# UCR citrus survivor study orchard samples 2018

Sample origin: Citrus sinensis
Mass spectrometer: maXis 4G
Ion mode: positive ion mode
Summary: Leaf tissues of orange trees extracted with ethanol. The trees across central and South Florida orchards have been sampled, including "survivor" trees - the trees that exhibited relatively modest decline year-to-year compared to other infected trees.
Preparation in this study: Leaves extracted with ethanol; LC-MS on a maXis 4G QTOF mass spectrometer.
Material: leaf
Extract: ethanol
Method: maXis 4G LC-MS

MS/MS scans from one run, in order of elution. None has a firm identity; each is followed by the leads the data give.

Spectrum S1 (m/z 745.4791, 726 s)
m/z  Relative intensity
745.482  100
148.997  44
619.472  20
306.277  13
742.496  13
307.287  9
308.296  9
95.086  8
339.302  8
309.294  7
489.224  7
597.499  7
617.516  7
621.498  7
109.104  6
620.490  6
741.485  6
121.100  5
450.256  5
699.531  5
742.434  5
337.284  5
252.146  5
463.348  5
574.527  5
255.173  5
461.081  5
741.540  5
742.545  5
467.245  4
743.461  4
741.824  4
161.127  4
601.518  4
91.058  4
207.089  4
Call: Ion formula probably C41H71NaO8P+. This scan alone may not settle the call.

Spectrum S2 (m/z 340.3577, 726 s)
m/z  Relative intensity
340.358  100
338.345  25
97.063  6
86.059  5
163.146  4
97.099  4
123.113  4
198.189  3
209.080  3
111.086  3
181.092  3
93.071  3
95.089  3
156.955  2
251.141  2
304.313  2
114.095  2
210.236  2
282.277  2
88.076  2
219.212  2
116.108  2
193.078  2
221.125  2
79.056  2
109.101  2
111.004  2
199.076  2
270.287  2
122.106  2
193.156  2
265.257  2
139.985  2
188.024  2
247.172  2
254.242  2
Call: Ion formula C22H46NO+; adduct and structure open. This scan alone may not settle the call.

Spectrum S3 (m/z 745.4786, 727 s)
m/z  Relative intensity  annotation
745.481  100  C41H71NaO8P+ (precursor)
148.998  66  C2H7NaO4P+
621.492  15
109.100  13  C8H13+
619.468  11
309.304  11
620.471  10
307.277  9
95.086  9  C7H11+
337.271  8  C19H38NaO3+
306.275  7
743.413  7
308.300  7
294.211  7
597.467  7
360.904  6
97.100  6
237.111  6  C11H18NaO4+
743.507  6
742.512  6
167.006  6
189.088  6  C10H14NaO2+
353.168  6
124.053  6
600.502  6
619.517  6
741.588  5
121.102  5  C9H13+
741.075  5
465.242  5  C25H38O6P+
467.247  5
742.370  5
743.588  5
599.499  5
251.127  5  C14H19O4+
742.160  5
Call: Ion formula probably C41H71NaO8P+. This scan alone may not settle the call. Confidence 0.78.
Chance of each structure for C41H71O8P [M+Na]+: 0.10 CCC=CCC=CCC=CCC=CCC=CCCCC(=O)OC(COC(=O)CCCCCCCCCCCCCCC)COP(=O)(O)OCC | 0.10 CCC=CCC=CCC=CCC=CCCC(=O)OC(COC(=O)CCCCCCCCCC=CCCCCCCCC)COP(=O)(O)OCC | 0.06 CCC=CCC=CCC=CCC=CCC=CCCCCCC(=O)OC(COC(=O)CCCCCCCCCCCCC)COP(=O)(O)OCC | 0.05 CCC=CCC=CCC=CCC=CCC=CCCCC(=O)OC(COC(=O)CCCCCCCCCCCCCCCC)COP(=O)(O)OC | 0.04 CCC=CCC=CCC=CCC=CCCC(=O)OC(COC(=O)CCCCCCCCCC=CCCCCCCCCC)COP(=O)(O)OC | 0.65 other

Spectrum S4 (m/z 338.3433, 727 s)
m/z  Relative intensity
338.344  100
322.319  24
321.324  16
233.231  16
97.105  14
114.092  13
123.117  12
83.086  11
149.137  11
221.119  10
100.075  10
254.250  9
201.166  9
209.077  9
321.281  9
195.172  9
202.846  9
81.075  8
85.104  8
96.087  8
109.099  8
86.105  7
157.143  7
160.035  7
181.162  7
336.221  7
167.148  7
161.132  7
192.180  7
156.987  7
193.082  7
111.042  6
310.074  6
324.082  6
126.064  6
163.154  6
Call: Fragments with one fitting formula: 123.117 C9H15+, 114.092 C6H12NO+, 100.075 C5H10NO+. No confident formula. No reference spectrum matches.

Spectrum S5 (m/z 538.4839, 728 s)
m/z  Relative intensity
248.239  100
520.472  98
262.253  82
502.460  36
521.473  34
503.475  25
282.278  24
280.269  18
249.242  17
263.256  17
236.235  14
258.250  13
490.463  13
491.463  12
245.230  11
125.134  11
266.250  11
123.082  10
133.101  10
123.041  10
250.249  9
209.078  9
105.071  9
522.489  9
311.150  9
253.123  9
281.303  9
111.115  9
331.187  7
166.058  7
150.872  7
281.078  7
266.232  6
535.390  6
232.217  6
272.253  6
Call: Ion formula C33H64NO4+; adduct and structure open.

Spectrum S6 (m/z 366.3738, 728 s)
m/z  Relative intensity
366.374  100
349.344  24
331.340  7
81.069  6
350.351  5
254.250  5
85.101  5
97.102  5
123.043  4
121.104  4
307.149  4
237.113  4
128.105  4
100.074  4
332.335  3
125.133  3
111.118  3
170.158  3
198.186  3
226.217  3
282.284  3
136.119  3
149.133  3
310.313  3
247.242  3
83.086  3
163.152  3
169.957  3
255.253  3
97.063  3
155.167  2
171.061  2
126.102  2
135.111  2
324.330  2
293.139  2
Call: Ion formula probably C24H48NO+.

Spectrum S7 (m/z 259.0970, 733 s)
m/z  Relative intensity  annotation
259.098  100  C15H15O4+ (precursor)
229.050  16  C13H9O4+ (C2H6 lost)
189.055  6  C11H9O3+ (C4H6O lost)
217.051  6  C12H9O4+ (C3H6 lost)
227.072  6
205.049  5  C11H9O4+ (C4H6 lost)
243.066  5  C14H11O4+ (CH4 lost)
244.072  4
201.054  3  C12H9O3+ (C3H6O lost)
203.036  2
187.038  2
217.089  2
230.058  1
177.058  1
213.053  1
203.071  1  C12H11O3+ (C3H4O lost)
228.074  1
215.028  1
173.058  1
200.046  1
202.065  1
216.079  1
199.077  1
171.078  1
200.079  1
149.059  1
90.052  1
159.049  1
197.043  1
202.028  1
148.049  1
206.056  1
190.059  1
181.066  1
231.102  1
229.087  1
Call: Ion C15H15O4+, likely [M+H]+ of C15H14O4; structure open. Class: Coumarins and derivatives. Confidence 0.90.
Chance of each structure for C15H14O4 [M+H]+: 0.24 Xanthoxyletin, COc1c2c(cc3oc(=O)ccc13)OC(C)(C)C=C2 | 0.07 5-Methoxyseselin, COc1cc2c(c3oc(=O)ccc13)C=CC(C)(C)O2 | 0.69 other

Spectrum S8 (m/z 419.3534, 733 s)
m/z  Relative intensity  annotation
153.056  100  C8H9O3+
419.354  86  C27H47O3+ (precursor)
154.057  7
125.060  4
141.052  4
389.329  2
111.043  2
137.057  2
169.098  2
175.160  2
363.142  2
99.043  1
151.147  1
250.748  1
138.064  1
417.359  1
269.271  1
417.204  1
209.120  1
319.165  1
115.077  1
149.008  1
223.124  1
225.746  1
245.224  1
150.067  1
190.907  1
123.041  1
179.111  1
293.151  1
81.073  1
125.129  1
150.099  1
177.164  1
206.164  1
249.117  1
Call: Ion formula C27H47O3+; adduct and structure open. This scan alone may not settle the call. Confidence 0.90.

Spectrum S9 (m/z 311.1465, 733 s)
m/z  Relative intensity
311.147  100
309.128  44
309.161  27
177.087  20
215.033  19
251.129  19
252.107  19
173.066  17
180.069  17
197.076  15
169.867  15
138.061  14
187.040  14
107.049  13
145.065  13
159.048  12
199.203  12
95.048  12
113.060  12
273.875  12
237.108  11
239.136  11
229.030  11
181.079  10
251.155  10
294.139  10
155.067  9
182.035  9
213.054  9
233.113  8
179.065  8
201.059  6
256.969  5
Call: Fragments with one fitting formula: 113.060 C6H9O2+, 107.049 C7H7O+. No confident formula. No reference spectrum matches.

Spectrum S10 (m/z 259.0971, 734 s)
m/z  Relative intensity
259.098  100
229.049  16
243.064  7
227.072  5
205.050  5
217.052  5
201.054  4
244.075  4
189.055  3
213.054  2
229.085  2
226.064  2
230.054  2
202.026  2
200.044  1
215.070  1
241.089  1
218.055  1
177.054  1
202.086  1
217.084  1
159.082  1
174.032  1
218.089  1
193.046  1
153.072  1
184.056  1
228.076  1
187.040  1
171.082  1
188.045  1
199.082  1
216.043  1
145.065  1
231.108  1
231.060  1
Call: Ion formula C15H15O4+; adduct and structure open. May be an in-source fragment.

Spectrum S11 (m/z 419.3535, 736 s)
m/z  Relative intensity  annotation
419.352  100  C27H47O3+ (precursor)
153.054  65  C8H9O3+
154.060  15
85.099  9
167.070  8  C9H11O3+
147.115  7
263.208  7
335.239  6
98.073  6
291.220  6
417.238  6
80.950  6
333.203  6
101.059  6  C5H9O2+
165.166  6
171.169  5
185.102  5
293.128  5
361.300  5
251.132  5
265.087  5
278.696  5
382.785  5
347.228  5
187.076  5
195.097  5
205.084  5
240.108  5
361.066  5
377.261  5
417.377  5
111.046  4
146.974  4
156.986  4
167.999  4
401.389  4
Call: Ion formula C27H47O3+; adduct and structure open. This scan alone may not settle the call. Confidence 0.91.

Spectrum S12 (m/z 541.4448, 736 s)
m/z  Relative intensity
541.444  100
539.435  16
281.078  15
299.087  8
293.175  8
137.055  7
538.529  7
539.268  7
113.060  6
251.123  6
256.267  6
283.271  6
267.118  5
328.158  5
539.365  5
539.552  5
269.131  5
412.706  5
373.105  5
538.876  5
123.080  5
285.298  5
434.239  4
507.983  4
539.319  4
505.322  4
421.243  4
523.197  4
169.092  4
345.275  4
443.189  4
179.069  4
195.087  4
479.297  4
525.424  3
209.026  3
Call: Fragments with one fitting formula: 113.060 C6H9O2+. No confident formula. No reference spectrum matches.

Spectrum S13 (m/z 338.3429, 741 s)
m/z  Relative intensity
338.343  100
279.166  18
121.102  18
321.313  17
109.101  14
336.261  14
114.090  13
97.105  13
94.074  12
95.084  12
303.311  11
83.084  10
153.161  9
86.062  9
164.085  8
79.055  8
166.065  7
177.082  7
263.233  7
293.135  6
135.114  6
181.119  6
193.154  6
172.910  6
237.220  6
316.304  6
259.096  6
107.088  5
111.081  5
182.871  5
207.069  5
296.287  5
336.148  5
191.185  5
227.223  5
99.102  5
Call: Ion formula probably C22H44NO+. This scan alone may not settle the call.

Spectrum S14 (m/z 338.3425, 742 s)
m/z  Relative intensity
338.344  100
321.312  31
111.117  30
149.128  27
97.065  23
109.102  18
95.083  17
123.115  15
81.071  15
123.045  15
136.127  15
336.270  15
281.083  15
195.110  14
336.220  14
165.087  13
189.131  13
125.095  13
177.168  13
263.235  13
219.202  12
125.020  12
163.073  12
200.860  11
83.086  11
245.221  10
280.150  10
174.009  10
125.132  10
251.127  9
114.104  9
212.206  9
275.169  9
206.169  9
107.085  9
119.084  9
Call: Ion formula probably C22H44NO+.

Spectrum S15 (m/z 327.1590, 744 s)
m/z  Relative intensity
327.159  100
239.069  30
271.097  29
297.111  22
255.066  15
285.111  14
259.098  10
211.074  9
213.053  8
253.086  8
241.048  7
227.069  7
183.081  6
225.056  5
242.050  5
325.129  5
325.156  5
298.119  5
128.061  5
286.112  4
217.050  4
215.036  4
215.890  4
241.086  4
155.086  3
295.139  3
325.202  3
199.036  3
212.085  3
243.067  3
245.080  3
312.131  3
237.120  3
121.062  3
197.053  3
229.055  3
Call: Ion formula probably C20H23O4+. This scan alone may not settle the call.

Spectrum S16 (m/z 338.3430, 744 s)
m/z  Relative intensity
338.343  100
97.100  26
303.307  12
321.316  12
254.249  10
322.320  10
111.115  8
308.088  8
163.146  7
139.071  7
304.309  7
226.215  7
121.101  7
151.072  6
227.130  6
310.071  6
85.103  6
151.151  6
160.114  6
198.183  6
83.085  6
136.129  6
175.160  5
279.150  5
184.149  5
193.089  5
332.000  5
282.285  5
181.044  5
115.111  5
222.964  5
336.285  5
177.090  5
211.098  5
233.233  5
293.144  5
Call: Ion formula probably C22H44NO+. This scan alone may not settle the call.
